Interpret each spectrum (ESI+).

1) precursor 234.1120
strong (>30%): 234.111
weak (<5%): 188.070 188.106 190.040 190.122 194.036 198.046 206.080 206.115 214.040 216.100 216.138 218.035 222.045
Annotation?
Composition C13H16NO3+; not identified further. RT = 187 s

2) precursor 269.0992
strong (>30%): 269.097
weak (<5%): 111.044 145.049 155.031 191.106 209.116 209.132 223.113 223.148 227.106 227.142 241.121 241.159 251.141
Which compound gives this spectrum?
Low-mass fragments fit 145.049 C6H9O4+, 111.044 C6H7O2+. Formula: undetermined. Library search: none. RT = 353 s

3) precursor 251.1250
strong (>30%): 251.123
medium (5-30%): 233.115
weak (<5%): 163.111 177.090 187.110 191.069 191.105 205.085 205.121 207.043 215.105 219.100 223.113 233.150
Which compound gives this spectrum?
Ion formula probably C12H20NaO4+. This spectrum alone may not be enough to confirm it. RT = 306 s

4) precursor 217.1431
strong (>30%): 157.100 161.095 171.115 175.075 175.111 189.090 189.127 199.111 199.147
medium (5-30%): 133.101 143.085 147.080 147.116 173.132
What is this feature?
Likely formula C11H20O4 ([M+H]+, ion C11H21O4+). RT = 523 s

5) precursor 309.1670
strong (>30%): 309.165 [C15H26NaO5+ (precursor)]
medium (5-30%): 277.215
weak (<5%): 95.084 [C7H11+] 107.085 [C8H11+] 109.100 [C8H13+] 121.100 [C9H13+] 123.080 [C8H11O+] 135.079 [C9H11O+] 165.127 [C11H17O+] 173.095 [C12H13O+] 215.104 230.128 235.131 [C14H19O3+ (loss of CH7NaO2)] 281.151
Best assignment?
Ion formula probably C15H26NaO5+. This spectrum alone may not be enough to confirm it. Confidence 0.55. RT = 515 s

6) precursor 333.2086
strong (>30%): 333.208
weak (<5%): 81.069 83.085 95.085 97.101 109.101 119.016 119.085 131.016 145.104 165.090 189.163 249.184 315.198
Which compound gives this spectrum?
Ranked ion formulas (unconfirmed): C17H33O4S+, score 0.89. Top candidate: [M+H]+ of C17H32O4S. Under C17H33O4S+: main product ions: 315.198 C17H31O3S+, 249.184 C16H25O2+, 189.163 C14H21+, 165.090 C10H13O2+, 145.104 C8H17S+, 131.016 C5H7O2S+, 119.085 C9H11+, 119.016 C4H7O2S+, 109.101 C8H13+, 97.101 C7H13+, 95.085 C7H11+, 83.085 C6H11+, 81.069 C6H9+. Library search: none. RT = 301 s

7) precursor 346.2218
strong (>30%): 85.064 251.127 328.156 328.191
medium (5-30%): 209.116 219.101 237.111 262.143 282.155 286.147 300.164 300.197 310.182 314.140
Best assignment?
Ion formula probably C17H32NO6+. This ion alone may not settle the call. RT = 393 s

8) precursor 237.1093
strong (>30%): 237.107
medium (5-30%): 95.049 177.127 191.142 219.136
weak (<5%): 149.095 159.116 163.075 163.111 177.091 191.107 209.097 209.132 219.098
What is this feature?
Composition C11H18NaO4+; not identified further. This ion alone may not settle the call. RT = 360 s

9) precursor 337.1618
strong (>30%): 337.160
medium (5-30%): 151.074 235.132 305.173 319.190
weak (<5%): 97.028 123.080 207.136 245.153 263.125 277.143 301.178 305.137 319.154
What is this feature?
Low-mass fragments fit 123.080 C8H11O+, 97.028 C5H5O2+. Formula: undetermined. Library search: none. RT = 410 s

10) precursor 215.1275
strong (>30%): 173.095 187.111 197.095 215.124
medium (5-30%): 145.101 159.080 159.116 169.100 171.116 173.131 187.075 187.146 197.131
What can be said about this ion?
Composition C11H19O4+; not identified further. May be an in-source fragment. RT = 414 s

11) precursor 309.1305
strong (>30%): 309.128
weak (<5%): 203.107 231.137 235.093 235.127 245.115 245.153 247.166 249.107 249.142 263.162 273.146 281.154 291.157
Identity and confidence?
Ion formula probably C14H22NaO6+. RT = 339 s

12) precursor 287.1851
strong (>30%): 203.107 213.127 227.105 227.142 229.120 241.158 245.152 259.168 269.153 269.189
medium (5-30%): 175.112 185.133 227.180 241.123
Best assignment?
Composition C15H27O5+; not identified further. A better scan would help confirm this. RT = 490 s

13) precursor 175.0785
strong (>30%): 71.049 [C4H7O+] 113.059 [C6H9O2+ (loss of C2H6S)] 175.077 [C8H15O2S+ (precursor)]
medium (5-30%): 151.937
weak (<5%): 63.026 [C2H7S+] 81.033 [C5H5O+ (loss of C3H10OS)] 119.085 131.085 133.100 147.043 147.080 147.116 157.100 169.064
Best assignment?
Ion formula probably C8H15O2S+. Confidence 0.66. RT = 53 s

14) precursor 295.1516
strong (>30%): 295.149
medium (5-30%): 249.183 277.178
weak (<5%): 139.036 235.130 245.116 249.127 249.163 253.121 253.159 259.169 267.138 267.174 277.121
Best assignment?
Ion formula probably C14H24NaO5+. This spectrum alone may not be enough to confirm it. RT = 460 s

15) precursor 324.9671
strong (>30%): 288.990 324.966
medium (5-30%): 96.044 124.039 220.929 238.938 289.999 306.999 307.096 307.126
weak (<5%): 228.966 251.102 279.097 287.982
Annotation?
Precursor loses HCl to 288.990. Low-mass fragments fit 124.039 C6H6NO2+, 96.044 C5H6NO+. Formula: undetermined. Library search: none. RT = 69 s

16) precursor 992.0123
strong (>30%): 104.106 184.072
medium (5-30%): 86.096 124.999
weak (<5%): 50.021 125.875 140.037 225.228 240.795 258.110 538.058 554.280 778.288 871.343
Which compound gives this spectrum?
Low-mass fragments fit 104.106 C5H14NO+, 86.096 C5H12N+. Commonly read as 104.106 (choline), though other structures fit. Formula: undetermined. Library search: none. RT = 492 s

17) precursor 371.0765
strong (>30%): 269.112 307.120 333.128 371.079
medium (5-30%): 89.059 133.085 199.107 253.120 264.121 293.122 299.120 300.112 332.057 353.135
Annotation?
Low-mass fragments fit 133.085 C6H13O3+, 89.059 C4H9O2+. Commonly read as 133.085 (polyethylene glycol unit), 89.059 (polyethylene glycol unit), though other structures fit. Formula: undetermined. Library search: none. RT = 99 s

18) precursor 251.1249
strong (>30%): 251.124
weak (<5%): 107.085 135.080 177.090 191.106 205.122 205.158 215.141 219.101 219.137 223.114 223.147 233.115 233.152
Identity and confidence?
Composition C12H20NaO4+; not identified further. This ion alone may not settle the call. RT = 388 s

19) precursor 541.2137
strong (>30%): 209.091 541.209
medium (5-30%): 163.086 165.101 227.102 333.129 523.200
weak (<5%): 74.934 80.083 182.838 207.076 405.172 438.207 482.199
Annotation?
Precursor loses H2O to 523.200. Low-mass fragments fit 165.101 C9H13N2O+. Ranked ion formulas (unconfirmed): C32H33N2O4S+, score 0.23. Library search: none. RT = 150 s

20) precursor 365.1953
strong (>30%): 365.192 [C20H29O6+ (precursor)]
medium (5-30%): 287.165 301.180 319.190 329.174 [C20H25O4+ (loss of 2 H2O)] 333.167 [C19H25O5+ (loss of CH4O)] 347.182
weak (<5%): 177.090 [C11H13O2+] 221.115 231.137 [C15H19O2+] 273.184 [C18H25O2+ (loss of C2H4O4)] 305.173 [C18H25O4+ (loss of C2H4O2)] 333.129 347.147
Best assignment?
Likely formula C20H28O6 ([M+H]+, ion C20H29O6+). Confidence 0.84. RT = 418 s.
Structure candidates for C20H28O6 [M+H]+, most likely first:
Amarolide, CC1CC(O)C(=O)C2(C)C1CC1OC(=O)CC3C(C)C(=O)C(O)C2C13C (24%)
other (76%)

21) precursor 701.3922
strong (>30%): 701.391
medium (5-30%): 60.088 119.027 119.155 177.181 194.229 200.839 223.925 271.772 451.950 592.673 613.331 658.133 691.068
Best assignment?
Composition C30H62NaO16+; not identified further. This ion alone may not settle the call. RT = 266 s

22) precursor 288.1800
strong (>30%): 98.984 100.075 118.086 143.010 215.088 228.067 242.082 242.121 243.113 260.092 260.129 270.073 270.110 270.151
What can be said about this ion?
Low-mass fragments fit 118.086 C5H12NO2+, 100.075 C5H10NO+. Formula: undetermined. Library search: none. RT = 244 s

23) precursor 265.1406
strong (>30%): 265.139 [C13H22NaO4+ (precursor)]
weak (<5%): 109.064 [C7H9O+] 147.116 [C11H15+] 181.085 [C10H13O3+ (loss of C3H9NaO)] 191.106 [C12H15O2+ (loss of CH7NaO2)] 205.085 205.121 [C13H17O2+ (loss of H5NaO2)] 209.152 219.137 223.114 233.116 237.128 247.130 247.167
Identity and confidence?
Ion formula probably C13H22NaO4+. This spectrum alone may not be enough to confirm it. Confidence 0.62. RT = 399 s

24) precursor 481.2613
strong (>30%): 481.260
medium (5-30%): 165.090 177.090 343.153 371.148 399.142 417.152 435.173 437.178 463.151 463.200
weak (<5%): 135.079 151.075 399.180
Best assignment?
Composition C20H42NaO11+; not identified further. This ion alone may not settle the call. RT = 260 s

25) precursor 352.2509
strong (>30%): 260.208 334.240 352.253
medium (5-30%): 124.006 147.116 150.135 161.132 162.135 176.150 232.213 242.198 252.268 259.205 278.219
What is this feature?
Precursor loses H2O to 334.240. Low-mass fragments fit 161.132 C12H17+, 147.116 C11H15+. Formula: undetermined. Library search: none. RT = 524 s

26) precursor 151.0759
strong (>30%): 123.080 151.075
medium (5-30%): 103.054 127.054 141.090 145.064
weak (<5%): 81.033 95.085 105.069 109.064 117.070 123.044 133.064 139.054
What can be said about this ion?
Precursor loses CO to 123.080. Low-mass fragments fit 123.080 C8H11O+, 117.070 C9H9+, 109.064 C7H9O+, 105.069 C8H9+, 103.054 C8H7+, 95.085 C7H11+. Formula: undetermined. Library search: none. RT = 206 s

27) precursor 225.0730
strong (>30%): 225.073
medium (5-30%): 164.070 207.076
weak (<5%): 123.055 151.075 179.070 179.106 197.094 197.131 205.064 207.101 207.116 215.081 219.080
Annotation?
Composition C9H14NaO5+; not identified further. A better scan would help confirm this. RT = 168 s

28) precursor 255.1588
strong (>30%): 111.043 [C6H7O2+] 167.142 [C11H19O+ (loss of C3H4O3)] 195.137 [C12H19O2+ (loss of C2H4O2)] 205.121 [C13H17O2+ (loss of CH6O2)] 223.132 [C13H19O3+ (loss of CH4O)] 241.142 [C13H21O4+ (loss of CH2)]
medium (5-30%): 123.116 [C9H15+] 145.101 [C11H13+] 149.132 [C11H17+] 159.116 [C12H15+ (loss of C2H8O4)] 169.101 [C13H13+ (loss of CH10O4)] 177.126 [C12H17O+ (loss of C2H6O3)] 187.111 [C13H15O+ (loss of CH8O3)] 223.167
What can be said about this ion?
Likely formula C14H22O4 ([M+H]+, ion C14H23O4+). Confidence 0.78. RT = 513 s

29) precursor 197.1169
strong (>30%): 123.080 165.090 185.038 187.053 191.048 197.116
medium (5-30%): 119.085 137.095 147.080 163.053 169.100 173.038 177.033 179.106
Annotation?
Ion formula probably C11H17O3+. RT = 341 s

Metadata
Source given for the study: environmental samples
Instrument: LTQ Orbitrap Elite
Latitude and longitude as deposited: 32.87 N, 117.26 W
Method: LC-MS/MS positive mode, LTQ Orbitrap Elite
Material: seawater or river water
Setting: pier ocean water
Extract: PPL solid-phase extraction
Project: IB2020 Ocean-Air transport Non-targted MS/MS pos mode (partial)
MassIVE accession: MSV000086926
